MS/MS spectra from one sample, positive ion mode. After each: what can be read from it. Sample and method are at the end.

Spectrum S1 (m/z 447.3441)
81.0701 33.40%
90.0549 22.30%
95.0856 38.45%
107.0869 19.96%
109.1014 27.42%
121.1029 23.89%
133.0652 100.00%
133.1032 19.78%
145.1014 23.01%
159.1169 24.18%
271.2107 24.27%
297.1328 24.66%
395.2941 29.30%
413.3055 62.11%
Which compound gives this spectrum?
Ion formula probably C28H47O4+. This scan alone may not settle the call. Retention time: 4.7 min.

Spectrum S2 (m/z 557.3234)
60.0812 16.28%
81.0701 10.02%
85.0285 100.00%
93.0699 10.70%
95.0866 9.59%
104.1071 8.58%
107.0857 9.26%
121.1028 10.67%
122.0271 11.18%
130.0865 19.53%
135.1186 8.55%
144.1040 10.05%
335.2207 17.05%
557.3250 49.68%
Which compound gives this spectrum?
Small ions: 107.0857 C8H11+, 104.1071 C5H14NO+, 95.0866 C7H11+, 93.0699 C7H9+, 85.0285 C4H5O2+, 81.0701 C6H9+, 60.0812 C3H10N+. Often a marker: 85.0285 (the acylcarnitine marker); isomers are possible. Retention time: 4.6 min.

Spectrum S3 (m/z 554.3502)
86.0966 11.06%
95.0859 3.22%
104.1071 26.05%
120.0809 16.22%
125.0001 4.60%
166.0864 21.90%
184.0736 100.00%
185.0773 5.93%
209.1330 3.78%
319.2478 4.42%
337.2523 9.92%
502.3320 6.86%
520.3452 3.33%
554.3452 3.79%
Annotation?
Ion C26H53NO9P+, likely [M+H]+ of C26H52NO9P; structure open. Likely class: Glycerophospholipids. (p = 0.91). Retention time: 4.7 min.
Possible structures for C26H52NO9P [M+H]+ (probability): 0.23 CC(=O)OC(COCCCCCCCCCCCCCCCC(=O)O)COP(=O)([O-])OCC[N+](C)(C)C; 0.77 none of these

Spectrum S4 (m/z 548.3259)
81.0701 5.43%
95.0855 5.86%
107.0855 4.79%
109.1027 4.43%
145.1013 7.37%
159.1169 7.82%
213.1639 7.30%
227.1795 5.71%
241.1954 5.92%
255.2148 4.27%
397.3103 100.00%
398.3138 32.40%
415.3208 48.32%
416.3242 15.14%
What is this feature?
Main product ions: 213.1639 C16H21+, 159.1169 C12H15+, 145.1013 C11H13+. Ion C27H50NO8S+, likely [M+NH4]+ of C27H46O8S; structure open. Retention time: 4.6 min.

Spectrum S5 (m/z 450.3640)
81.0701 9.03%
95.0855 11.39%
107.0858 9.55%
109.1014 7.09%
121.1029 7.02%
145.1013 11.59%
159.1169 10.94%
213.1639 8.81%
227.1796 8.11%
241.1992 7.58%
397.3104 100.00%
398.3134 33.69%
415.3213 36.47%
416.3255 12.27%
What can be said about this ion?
Small ions: 159.1169 C12H15+, 145.1013 C11H13+, 109.1014 C8H13+, 107.0858 C8H11+, 95.0855 C7H11+, 81.0701 C6H9+. Retention time: 4.6 min.

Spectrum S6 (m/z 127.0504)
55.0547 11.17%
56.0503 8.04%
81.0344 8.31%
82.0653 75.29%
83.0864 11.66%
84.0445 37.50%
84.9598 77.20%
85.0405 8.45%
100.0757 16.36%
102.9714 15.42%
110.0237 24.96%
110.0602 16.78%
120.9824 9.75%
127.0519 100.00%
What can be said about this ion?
Mass differences fit NH3 to 110.0237, C2H2O to 85.0405, HNCO to 84.0445. Small ions: 110.0237 C5H4NO2+, 85.0405 C3H5N2O+, 84.0445 C4H6NO+, 81.0344 C5H5O+, 56.0503 C3H6N+, 55.0547 C4H7+. Often a marker: 84.0445 (glutamate or glutamine fragment); isomers are possible. Retention time: 4.6 min.

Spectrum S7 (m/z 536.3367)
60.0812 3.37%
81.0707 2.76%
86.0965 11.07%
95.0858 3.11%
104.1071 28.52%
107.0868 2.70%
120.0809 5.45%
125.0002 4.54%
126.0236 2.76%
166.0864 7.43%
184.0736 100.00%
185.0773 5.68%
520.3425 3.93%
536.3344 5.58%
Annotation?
Peaks explained: 184.0736 C5H15NO4P+, 166.0864 C9H12NO2+, 125.0002 C2H6O4P+, 120.0809 C8H10N+, 104.1071 C5H14NO+, 86.0965 C5H12N+. A weak lead: LPC 18:2;O, C26H50NO8P, [M+H]+. (p = 0.91). Retention time: 4.7 min.

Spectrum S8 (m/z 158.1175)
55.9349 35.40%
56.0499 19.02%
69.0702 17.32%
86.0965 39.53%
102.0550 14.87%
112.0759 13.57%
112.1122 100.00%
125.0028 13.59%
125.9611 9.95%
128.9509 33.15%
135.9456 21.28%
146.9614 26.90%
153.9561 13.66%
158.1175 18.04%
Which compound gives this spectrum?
Mass differences fit CH2O2 to 112.1122, C2H6O to 112.0759, C4H8 to 102.0550. Main product ions: 112.1122 C7H14N+, 86.0965 C5H12N+, 69.0702 C5H9+, 56.0499 C3H6N+. Ion C8H16NO2+, likely [M+H]+ of C8H15NO2; structure open. (p = 0.86). Retention time: 4.6 min.

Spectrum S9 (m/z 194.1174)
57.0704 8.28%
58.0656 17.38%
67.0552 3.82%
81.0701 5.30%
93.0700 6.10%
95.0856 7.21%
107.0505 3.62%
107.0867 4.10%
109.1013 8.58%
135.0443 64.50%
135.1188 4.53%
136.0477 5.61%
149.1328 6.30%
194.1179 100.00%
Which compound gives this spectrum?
Mass differences fit C3H9N to 135.0443. Fragment formulas: 135.0443 C8H7O2+, 109.1013 C8H13+, 58.0656 C3H8N+, 57.0704 C4H9+. Ion C11H16NO2+, likely [M]+ of C11H16NO2; structure open. (p = 0.78). Retention time: 4.7 min.
Possible structures for C11H16NO2 [M]+ (probability): 0.46 (4-carboxyphenyl)methyl-trimethylazanium, C[N+](C)(C)Cc1ccc(C(=O)O)cc1; 0.54 none of these

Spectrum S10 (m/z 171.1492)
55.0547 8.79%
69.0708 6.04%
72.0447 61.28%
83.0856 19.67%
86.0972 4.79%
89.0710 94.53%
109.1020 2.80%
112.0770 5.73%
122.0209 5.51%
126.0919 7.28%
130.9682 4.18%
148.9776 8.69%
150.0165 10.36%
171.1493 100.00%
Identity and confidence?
Tentatively 3-Cyclohexyl-1,1-dimethylurea, CN(C)C(=O)NC1CCCCC1 (C9H18N2O, [M+H]+). (p = 0.62). Retention time: 4.6 min.
Possible structures for C9H18N2O [M+H]+ (probability): 0.62 3-Cyclohexyl-1,1-dimethylurea, CN(C)C(=O)NC1CCCCC1; 0.38 none of these

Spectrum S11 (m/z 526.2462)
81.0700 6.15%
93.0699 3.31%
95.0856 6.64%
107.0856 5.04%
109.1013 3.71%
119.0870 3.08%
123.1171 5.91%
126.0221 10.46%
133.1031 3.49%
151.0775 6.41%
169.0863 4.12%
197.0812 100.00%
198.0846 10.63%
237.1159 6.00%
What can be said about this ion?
Small ions: 123.1171 C9H15+, 107.0856 C8H11+, 95.0856 C7H11+, 81.0700 C6H9+. Retention time: 4.7 min.

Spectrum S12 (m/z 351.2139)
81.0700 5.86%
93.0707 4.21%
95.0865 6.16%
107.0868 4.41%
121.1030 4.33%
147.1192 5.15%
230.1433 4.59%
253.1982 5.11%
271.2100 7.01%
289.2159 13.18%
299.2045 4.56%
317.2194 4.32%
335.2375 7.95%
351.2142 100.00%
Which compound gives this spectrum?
The ion is C20H31O5+. This scan alone may not settle the call. Retention time: 4.6 min.

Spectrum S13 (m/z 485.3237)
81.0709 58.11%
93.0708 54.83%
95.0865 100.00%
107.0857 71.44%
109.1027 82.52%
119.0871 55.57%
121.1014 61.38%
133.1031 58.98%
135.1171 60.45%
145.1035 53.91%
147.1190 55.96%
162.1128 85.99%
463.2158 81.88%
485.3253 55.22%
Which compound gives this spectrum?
Main product ions: 121.1014 C9H13+, 107.0857 C8H11+, 95.0865 C7H11+. Ion formula probably C30H45O5+. Some main peaks are unassigned, so the spectrum may be mixed. Retention time: 4.7 min.

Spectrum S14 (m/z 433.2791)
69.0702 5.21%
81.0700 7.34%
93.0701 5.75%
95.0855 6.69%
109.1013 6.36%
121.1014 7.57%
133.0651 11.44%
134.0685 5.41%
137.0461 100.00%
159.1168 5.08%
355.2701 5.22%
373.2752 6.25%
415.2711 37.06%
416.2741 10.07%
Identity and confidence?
Mass differences fit H2O to 415.2711. Ion C23H37N4O4+, likely [M+H]+ of C23H36N4O4; structure open. This scan alone may not settle the call. (p = 0.71). Retention time: 4.7 min.

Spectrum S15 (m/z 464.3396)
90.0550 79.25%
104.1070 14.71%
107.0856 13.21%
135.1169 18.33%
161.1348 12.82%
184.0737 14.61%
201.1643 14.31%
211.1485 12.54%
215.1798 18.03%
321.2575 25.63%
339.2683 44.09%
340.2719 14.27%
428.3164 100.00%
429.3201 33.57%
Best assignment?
Mass differences fit 2 H2O to 428.3164. Peaks explained: 428.3164 C27H42NO3+, 339.2683 C24H35O+, 321.2575 C24H33+, 215.1798 C16H23+, 135.1169 C10H15+, 90.0550 C3H8NO2+. [M+H]+ of C27H45NO5; probably Ala-DCA, CC(NC(=O)CCC(C)C1CCC2C3CCC4CC(O)CCC4(C)C3CC(O)C12C)C(=O)O or a near isomer. (p = 0.88). Retention time: 4.7 min.

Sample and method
Sample origin: Mus musculus
Instrument: Q-Exactive
Preparation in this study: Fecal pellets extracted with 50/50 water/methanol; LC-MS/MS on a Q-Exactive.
Treatment: room air control
Material: feces
Time: collection 17
Extract: 50/50 water/methanol
Medium: high-fat diet
Dose: 8 weeks
Genotype: LDLR knockout
Cage: 3
Setting: On counter
Latitude and longitude as deposited: 32.84 N, 117.26 W
Study: Mouse Fecal Metabolites
